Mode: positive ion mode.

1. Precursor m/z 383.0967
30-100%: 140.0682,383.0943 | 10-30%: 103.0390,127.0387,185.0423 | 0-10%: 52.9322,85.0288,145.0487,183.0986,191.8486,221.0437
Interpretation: Ion C15H20NaO10+, likely [M+Na]+ of C15H20O10; structure open. RT 1.0 min.
Chance of each structure for C15H20O10 [M+Na]+: Glucosyringic acid, COc1cc(C(=O)O)cc(OC)c1OC1OC(CO)C(O)C(O)C1O 6%; Benzoic acid + 1O, 2MeO, O-Hex, COc1cc(C(=O)OC2OC(CO)C(O)C(O)C2O)cc(OC)c1O 4%; something else 90%
Peaks: m/z 383.0943 C15H20NaO10+ (precursor); m/z 185.0423 C6H10NaO5+; m/z 183.0986 C8H16NaO3+; m/z 145.0487 C6H9O4+; m/z 127.0387 C6H7O3+; m/z 103.0390 C4H7O3+; m/z 85.0288 C4H5O2+

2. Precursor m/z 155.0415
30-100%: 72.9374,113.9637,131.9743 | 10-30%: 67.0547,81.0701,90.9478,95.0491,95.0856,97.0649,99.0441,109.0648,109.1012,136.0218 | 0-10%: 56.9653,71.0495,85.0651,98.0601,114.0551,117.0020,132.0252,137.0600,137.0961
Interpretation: Small ions: 81.0701 C6H9+. RT 1.0 min.

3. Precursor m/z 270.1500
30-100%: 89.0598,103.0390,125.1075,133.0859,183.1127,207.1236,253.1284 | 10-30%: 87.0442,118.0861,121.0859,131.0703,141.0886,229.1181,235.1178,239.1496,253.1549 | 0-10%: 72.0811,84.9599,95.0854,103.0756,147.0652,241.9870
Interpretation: Ion formula probably C17H20NO2+. This spectrum alone may not be enough to confirm it. Some main peaks are unassigned, so the spectrum may be mixed. RT 1.0 min.

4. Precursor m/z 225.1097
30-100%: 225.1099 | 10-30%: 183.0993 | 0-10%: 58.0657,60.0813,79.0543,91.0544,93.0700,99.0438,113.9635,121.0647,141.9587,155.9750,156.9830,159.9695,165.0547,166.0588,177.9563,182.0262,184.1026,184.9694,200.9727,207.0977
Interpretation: Ion C10H18NaO4+, likely [M+Na]+ of C10H18O4; structure open. A better scan would help confirm this. RT 1.0 min.
Chance of each structure for C10H18O4 [M+Na]+: Sebacic acid, O=C(O)CCCCCCCCC(=O)O 10%; something else 90%
Peaks: m/z 225.1099 C10H18NaO4+ (precursor); m/z 207.0977 C10H16NaO3+ (loss of H2O); m/z 183.0993 C8H16NaO3+ (loss of C2H2O); m/z 121.0647 C8H9O+; m/z 99.0438 C5H7O2+; m/z 93.0700 C7H9+; m/z 91.0544 C7H7+; m/z 79.0543 C6H7+

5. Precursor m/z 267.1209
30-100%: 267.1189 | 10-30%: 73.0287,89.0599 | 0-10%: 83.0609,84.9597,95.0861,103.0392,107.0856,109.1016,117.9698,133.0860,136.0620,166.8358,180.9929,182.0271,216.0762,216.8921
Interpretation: Ion formula probably C12H20NaO5+. A better scan would help confirm this. RT 1.0 min.
Peaks: m/z 267.1189 C12H20NaO5+ (precursor); m/z 133.0860 C6H13O3+; m/z 109.1016 C8H13+; m/z 107.0856 C8H11+; m/z 103.0392 C4H7O3+; m/z 95.0861 C7H11+; m/z 89.0599 C4H9O2+; m/z 73.0287 C3H5O2+

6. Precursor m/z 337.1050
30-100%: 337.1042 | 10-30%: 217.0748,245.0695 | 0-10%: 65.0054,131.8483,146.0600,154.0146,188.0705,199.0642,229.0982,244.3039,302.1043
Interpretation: Ion formula probably C18H18NaO5+. A better scan would help confirm this. RT 1.1 min.

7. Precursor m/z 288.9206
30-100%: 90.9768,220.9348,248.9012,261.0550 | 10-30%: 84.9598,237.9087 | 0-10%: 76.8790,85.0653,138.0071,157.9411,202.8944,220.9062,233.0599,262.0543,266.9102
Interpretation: Likely inorganic or metal-containing ion. RT 1.1 min.

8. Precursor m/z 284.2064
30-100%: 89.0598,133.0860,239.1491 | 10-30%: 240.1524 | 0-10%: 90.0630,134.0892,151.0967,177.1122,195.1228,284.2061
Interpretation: [M+NH4]+ of C12H26O6; best candidate, uncertain: 3,6,9,12,15-Pentaoxaheptadecan-1-ol, CCOCCOCCOCCOCCOCCO. RT 1.1 min.
Chance of each structure for C12H26O6 [M+NH4]+: 3,6,9,12,15-Pentaoxaheptadecan-1-ol, CCOCCOCCOCCOCCOCCO 55%; something else 45%
Peaks: m/z 284.2061 C12H30NO6+ (precursor); m/z 239.1491 C10H23O6+ (loss of C2H7N); m/z 195.1228 C8H19O5+ (loss of C4H11NO); m/z 151.0967 C6H15O4+; m/z 133.0860 C6H13O3+; m/z 89.0598 C4H9O2+

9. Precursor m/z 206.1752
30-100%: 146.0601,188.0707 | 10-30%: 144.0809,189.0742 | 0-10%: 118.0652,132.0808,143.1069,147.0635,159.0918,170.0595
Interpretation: Ion formula probably C10H24NO3+. A better scan would help confirm this. Some main peaks are unassigned, so the spectrum may be mixed. RT 1.1 min.

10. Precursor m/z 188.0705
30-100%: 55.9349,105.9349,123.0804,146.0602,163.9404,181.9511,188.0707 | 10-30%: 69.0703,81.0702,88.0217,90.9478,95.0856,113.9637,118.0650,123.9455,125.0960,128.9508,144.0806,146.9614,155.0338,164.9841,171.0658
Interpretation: Ion formula probably C11H10NO2+. Some main peaks are unassigned, so the spectrum may be mixed. RT 1.1 min.

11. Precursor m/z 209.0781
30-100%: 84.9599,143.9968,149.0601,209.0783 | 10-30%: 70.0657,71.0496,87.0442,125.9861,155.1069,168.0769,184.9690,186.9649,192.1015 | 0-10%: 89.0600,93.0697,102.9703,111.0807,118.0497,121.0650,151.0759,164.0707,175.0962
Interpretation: Small ions: 118.0497 C4H8NO3+, 93.0697 C7H9+, 89.0600 C4H9O2+, 87.0442 C4H7O2+. RT 1.1 min.

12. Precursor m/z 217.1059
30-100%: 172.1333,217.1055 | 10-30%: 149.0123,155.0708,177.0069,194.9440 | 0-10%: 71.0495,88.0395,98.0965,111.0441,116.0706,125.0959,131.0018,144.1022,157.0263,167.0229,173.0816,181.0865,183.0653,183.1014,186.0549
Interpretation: Ion formula probably C10H17O5+. A better scan would help confirm this. Some main peaks are unassigned, so the spectrum may be mixed. RT 1.1 min.

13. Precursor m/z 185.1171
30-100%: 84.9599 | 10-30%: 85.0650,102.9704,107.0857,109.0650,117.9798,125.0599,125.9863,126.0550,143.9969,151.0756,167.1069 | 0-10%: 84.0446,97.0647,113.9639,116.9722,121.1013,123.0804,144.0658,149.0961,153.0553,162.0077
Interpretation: Ion C10H17O3+, likely [M+H]+ of C10H16O3; structure open. Some main peaks are unassigned, so the spectrum may be mixed. RT 1.1 min.

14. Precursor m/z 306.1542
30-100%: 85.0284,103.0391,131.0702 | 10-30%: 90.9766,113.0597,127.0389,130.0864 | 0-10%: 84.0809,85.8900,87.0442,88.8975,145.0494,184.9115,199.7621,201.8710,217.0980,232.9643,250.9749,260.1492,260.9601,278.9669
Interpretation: Ion formula probably C13H24NO7+. RT 1.2 min.
Peaks: m/z 260.1492 C12H22NO5+ (loss of CH2O2); m/z 145.0494 C6H9O4+; m/z 131.0702 C6H11O3+; m/z 130.0864 C6H12NO2+; m/z 127.0389 C6H7O3+; m/z 113.0597 C6H9O2+; m/z 103.0391 C4H7O3+; m/z 87.0442 C4H7O2+; m/z 85.0284 C4H5O2+; m/z 84.0809 C5H10N+

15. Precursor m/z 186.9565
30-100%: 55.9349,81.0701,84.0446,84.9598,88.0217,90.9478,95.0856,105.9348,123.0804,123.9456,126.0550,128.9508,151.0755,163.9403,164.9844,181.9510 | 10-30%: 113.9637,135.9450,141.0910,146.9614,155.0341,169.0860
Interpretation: Likely inorganic or metal-containing ion. A better scan would help confirm this. RT 1.2 min.

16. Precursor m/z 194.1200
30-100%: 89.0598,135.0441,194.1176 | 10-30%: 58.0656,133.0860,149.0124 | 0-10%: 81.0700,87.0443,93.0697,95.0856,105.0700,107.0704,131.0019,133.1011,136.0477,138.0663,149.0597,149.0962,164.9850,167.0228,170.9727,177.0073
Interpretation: Ion C11H16NO2+, likely [M+H]+ of C11H15NO2; structure open. RT 1.2 min.
Peaks: m/z 194.1176 C11H16NO2+ (precursor); m/z 149.0597 C9H9O2+ (loss of C2H7N); m/z 135.0441 C8H7O2+ (loss of C3H9N); m/z 133.1011 C10H13+ (loss of CH3NO2); m/z 105.0700 C8H9+ (loss of C3H7NO2); m/z 93.0697 C7H9+; m/z 87.0443 C4H7O2+; m/z 58.0656 C3H8N+

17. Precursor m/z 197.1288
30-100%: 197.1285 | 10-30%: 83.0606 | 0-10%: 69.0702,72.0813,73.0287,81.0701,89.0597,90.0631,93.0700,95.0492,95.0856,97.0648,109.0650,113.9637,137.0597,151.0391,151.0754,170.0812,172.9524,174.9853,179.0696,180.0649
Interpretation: Ion formula probably C10H17N2O2+. RT 1.2 min.
Peaks: m/z 197.1285 C10H17N2O2+ (precursor); m/z 151.0754 C9H11O2+ (loss of CH6N2); m/z 137.0597 C8H9O2+ (loss of C2H8N2); m/z 109.0650 C7H9O+ (loss of C3H8N2O); m/z 95.0856 C7H11+; m/z 95.0492 C6H7O+; m/z 93.0700 C7H9+; m/z 83.0606 C4H7N2+; m/z 81.0701 C6H9+; m/z 73.0287 C3H5O2+; m/z 72.0813 C4H10N+; m/z 69.0702 C5H9+

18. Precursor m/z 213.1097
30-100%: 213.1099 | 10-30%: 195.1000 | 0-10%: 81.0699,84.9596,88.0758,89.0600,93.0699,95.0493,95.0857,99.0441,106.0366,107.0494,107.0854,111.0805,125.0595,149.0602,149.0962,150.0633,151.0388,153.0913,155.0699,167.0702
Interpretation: Mass differences fit H2O to 195.1000. Small ions: 89.0600 C4H9O2+, 88.0758 C4H10NO+. Often a marker: 89.0600 (polyethylene glycol unit); isomers are possible. RT 1.2 min.

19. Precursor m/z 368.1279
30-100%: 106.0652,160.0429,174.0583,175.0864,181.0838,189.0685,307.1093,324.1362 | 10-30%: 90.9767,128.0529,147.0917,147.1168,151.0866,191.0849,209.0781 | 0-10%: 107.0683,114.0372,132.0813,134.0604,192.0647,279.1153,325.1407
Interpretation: [M+H]+ of C16H21N3O5S; a weak lead is CC1(C)SC(C(NC(=O)C(N)c2ccccc2)C(=O)O)NC1C(=O)O or something close to it. Class: Carboxylic acids and derivatives. RT 1.2 min.
Chance of each structure for C16H21N3O5S [M+H]+: CC1(C)SC(C(NC(=O)C(N)c2ccccc2)C(=O)O)NC1C(=O)O 57%; something else 43%
Peaks: m/z 324.1362 C15H22N3O3S+ (loss of CO2); m/z 307.1093 C15H19N2O3S+ (loss of CH3NO2); m/z 279.1153 C14H19N2O2S+ (loss of C2H3NO3); m/z 209.0781 C9H11N3O3+•; m/z 192.0647 C10H10NO3+; m/z 189.0685 C7H13N2O2S+; m/z 181.0838 C8H11N3O2+•; m/z 175.0864 C10H11N2O+; m/z 174.0583 C7H12NO2S+; m/z 160.0429 C6H10NO2S+; m/z 151.0866 C8H11N2O+; m/z 147.1168 C11H15+; m/z 147.0917 C9H11N2+; m/z 134.0604 C8H8NO+; m/z 132.0813 C9H10N+; m/z 128.0529 C6H10NS+; m/z 114.0372 C5H8NS+; m/z 106.0652 C7H8N+

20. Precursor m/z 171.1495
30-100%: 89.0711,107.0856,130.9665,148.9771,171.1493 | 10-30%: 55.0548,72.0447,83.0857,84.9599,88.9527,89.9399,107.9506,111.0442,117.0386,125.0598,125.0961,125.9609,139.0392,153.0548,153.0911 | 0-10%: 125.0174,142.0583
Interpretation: Ion formula probably C9H19N2O+. Some main peaks are unassigned, so the spectrum may be mixed. RT 1.2 min.

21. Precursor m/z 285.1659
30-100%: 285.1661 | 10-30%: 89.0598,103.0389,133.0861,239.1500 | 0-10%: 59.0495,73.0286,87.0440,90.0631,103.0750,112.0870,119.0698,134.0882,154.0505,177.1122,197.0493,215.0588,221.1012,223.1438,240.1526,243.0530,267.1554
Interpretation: Candidate ion formulas, none certain: C10H25N2O7+ (72% of fragment height). Top candidate: [M+H]+ of C10H24N2O7. If C10H25N2O7+: assigned ions: 267.1554 C10H23N2O6+, 221.1012 C9H17O6+, 177.1122 C8H17O4+, 154.0505 C7H8NO3+, 133.0861 C6H13O3+, 119.0698 C5H11O3+, 103.0750 C5H11O2+, 103.0389 C4H7O3+, 89.0598 C4H9O2+, 87.0440 C4H7O2+, 73.0286 C3H5O2+, 59.0495 C3H7O+. Mass differences fit H2O to 267.1554. RT 1.2 min.

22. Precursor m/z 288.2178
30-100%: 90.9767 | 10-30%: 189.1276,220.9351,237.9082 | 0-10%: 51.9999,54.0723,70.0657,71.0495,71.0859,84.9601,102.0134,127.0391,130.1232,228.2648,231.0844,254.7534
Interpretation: Ion formula probably C15H30NO4+. A better scan would help confirm this. Some main peaks are unassigned, so the spectrum may be mixed. RT 1.2 min.

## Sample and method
Source: Homo sapiens
Mass spectrometer: Q Exactive
Sample: material: feces; method: C18 reverse phase, positive ESI, Q Exactive; extract: ethanol-water (9:1); time: day 5
Repository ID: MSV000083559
